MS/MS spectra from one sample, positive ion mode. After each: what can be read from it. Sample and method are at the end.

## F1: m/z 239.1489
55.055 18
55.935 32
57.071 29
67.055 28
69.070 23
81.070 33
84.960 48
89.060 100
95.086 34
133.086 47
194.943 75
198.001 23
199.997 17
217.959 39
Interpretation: Ion formula probably C10H23O6+. tR 390 s.
Candidates for C10H22O6 [M+H]+, with the chance of each: pentaethylene glycol, OCCOCCOCCOCCOCCO 14%; other 86%
Annotated peaks: 133.086 C6H13O3+; 95.086 C7H11+; 89.060 C4H9O2+; 81.070 C6H9+; 69.070 C5H9+; 67.055 C5H7+; 57.071 C4H9+; 55.055 C4H7+

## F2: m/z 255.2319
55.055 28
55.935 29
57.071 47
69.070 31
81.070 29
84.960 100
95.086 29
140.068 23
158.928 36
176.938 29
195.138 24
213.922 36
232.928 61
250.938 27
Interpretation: Composition C16H31O2+; not identified further. Some main peaks are unassigned, so the spectrum may be mixed. tR 390 s.

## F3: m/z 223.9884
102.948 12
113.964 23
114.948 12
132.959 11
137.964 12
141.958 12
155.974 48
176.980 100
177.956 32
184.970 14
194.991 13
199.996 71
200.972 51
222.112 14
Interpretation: Likely inorganic or metal-containing ion. A better scan would help confirm this. tR 391 s.

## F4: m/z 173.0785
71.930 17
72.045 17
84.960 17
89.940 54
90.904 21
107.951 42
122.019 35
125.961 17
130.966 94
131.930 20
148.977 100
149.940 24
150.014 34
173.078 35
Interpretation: Ion formula probably C6H14NaO4+. This spectrum alone may not be enough to confirm it. Some main peaks are unassigned, so the spectrum may be mixed. tR 391 s.

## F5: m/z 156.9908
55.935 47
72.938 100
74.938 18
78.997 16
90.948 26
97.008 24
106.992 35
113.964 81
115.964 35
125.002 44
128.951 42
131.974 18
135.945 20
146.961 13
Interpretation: Likely inorganic or metal-containing ion. tR 391 s.

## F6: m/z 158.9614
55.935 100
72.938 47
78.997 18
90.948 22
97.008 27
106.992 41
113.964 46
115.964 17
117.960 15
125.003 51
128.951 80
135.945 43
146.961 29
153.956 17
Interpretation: Likely inorganic or metal-containing ion. tR 391 s.

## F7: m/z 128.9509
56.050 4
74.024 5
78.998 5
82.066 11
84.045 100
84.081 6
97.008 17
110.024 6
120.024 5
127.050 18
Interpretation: Ion formula probably C2H3Cl2O2+. This spectrum alone may not be enough to confirm it. Some main peaks are unassigned, so the spectrum may be mixed. tR 392 s.

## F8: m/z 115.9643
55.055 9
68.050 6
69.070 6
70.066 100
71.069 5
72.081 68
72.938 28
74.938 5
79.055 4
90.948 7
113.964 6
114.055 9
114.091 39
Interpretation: No confident formula. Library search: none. tR 392 s.

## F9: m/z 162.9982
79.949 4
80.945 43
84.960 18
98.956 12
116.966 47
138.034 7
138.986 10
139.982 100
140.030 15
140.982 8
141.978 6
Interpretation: Likely inorganic or metal-containing ion. tR 392 s.

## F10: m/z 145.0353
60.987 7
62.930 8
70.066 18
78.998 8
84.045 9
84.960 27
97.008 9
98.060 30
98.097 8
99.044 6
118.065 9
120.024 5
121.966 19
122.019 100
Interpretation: Likely inorganic or metal-containing ion. A better scan would help confirm this. tR 393 s.

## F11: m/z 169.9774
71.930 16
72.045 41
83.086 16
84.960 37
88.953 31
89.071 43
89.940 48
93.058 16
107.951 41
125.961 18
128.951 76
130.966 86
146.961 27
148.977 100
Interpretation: Likely inorganic or metal-containing ion. tR 393 s.

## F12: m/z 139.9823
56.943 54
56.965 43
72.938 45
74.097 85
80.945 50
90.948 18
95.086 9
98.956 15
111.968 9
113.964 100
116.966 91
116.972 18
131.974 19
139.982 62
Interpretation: Likely inorganic or metal-containing ion. tR 394 s.

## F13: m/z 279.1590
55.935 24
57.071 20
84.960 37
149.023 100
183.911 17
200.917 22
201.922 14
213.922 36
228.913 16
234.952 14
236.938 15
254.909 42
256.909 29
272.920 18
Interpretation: Ion C16H23O4+, likely [M+H]+ of C16H22O4; structure open. Some main peaks are unassigned, so the spectrum may be mixed. tR 394 s.

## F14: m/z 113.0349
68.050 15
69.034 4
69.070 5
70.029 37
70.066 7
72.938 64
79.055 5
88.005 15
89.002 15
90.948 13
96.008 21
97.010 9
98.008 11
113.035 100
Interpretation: Composition C4H5N2O2+; not identified further. A better scan would help confirm this. tR 394 s.

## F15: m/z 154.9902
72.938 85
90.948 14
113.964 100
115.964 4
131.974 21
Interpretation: Likely inorganic or metal-containing ion. tR 395 s.

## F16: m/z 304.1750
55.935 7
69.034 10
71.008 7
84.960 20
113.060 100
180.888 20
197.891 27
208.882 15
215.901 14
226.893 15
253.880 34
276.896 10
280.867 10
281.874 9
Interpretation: [M+NH4]+ of C14H22O6; best candidate, uncertain: C=C(C)C(=O)OCCOCCOCCOC(=O)C(=C)C. Some main peaks are unassigned, so the spectrum may be mixed. tR 395 s.

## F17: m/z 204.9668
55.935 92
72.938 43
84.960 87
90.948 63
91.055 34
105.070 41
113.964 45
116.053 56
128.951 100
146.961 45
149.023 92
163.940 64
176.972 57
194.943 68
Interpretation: Likely iron adduct ion: FeC4H7NO5+. tR 395 s.

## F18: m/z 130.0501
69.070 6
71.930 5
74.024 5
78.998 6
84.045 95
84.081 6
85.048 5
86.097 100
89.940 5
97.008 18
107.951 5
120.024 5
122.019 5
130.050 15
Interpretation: Composition C5H8NO3+; not identified further. Some main peaks are unassigned, so the spectrum may be mixed. tR 396 s.

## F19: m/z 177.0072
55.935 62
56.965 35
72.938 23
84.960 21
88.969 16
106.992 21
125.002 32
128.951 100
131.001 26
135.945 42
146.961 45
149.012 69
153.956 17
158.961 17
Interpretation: Likely iron adduct ion: FeC2H9N4O2+. tR 397 s.

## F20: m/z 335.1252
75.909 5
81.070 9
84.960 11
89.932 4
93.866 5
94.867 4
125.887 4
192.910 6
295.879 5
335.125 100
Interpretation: Ion formula probably C19H20NaO4+. A better scan would help confirm this. tR 398 s.

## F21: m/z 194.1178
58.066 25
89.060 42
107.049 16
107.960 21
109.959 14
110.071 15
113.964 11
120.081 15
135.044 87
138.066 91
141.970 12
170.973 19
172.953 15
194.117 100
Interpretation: Composition C11H16NO2+; not identified further. A better scan would help confirm this. tR 398 s.

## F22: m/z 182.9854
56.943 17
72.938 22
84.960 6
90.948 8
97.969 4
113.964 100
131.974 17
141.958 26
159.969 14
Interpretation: Likely inorganic or metal-containing ion. tR 399 s.

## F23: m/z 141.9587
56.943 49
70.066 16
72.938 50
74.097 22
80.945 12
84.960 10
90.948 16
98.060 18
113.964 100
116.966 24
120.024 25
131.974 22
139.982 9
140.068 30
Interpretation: Likely iron adduct ion: FeC3H4NO2+. tR 399 s.

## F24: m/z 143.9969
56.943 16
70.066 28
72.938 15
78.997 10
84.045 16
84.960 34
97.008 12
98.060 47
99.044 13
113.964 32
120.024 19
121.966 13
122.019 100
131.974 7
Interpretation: Likely inorganic or metal-containing ion. A better scan would help confirm this. tR 400 s.

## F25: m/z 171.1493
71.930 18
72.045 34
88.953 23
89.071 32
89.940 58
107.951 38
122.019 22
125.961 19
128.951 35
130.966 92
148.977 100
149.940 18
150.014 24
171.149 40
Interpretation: Ion formula probably C9H19N2O+. A better scan would help confirm this. Some main peaks are unassigned, so the spectrum may be mixed. tR 400 s.

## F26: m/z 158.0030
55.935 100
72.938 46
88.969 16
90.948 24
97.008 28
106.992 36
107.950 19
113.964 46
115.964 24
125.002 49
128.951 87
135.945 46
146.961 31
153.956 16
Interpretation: Likely inorganic or metal-containing ion. tR 400 s.

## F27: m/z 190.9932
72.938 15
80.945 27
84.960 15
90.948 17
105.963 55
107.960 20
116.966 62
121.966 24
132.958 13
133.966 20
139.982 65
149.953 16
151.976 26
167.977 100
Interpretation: Likely inorganic or metal-containing ion. tR 401 s.

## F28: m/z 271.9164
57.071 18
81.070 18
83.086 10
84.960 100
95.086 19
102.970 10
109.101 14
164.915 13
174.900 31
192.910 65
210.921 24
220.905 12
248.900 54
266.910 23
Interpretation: Likely inorganic or metal-containing ion. tR 401 s.

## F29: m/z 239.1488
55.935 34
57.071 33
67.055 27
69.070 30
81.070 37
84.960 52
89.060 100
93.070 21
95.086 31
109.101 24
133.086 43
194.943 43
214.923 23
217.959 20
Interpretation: Ion formula probably C10H23O6+. tR 401 s.
Candidates for C10H22O6 [M+H]+, with the chance of each: pentaethylene glycol, OCCOCCOCCOCCOCCO 21%; other 79%
Annotated peaks: 133.086 C6H13O3+; 109.101 C8H13+; 95.086 C7H11+; 93.070 C7H9+; 89.060 C4H9O2+; 81.070 C6H9+; 69.070 C5H9+; 67.055 C5H7+; 57.071 C4H9+

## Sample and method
Mass spectrometer: Q Exactive Plus
Preparation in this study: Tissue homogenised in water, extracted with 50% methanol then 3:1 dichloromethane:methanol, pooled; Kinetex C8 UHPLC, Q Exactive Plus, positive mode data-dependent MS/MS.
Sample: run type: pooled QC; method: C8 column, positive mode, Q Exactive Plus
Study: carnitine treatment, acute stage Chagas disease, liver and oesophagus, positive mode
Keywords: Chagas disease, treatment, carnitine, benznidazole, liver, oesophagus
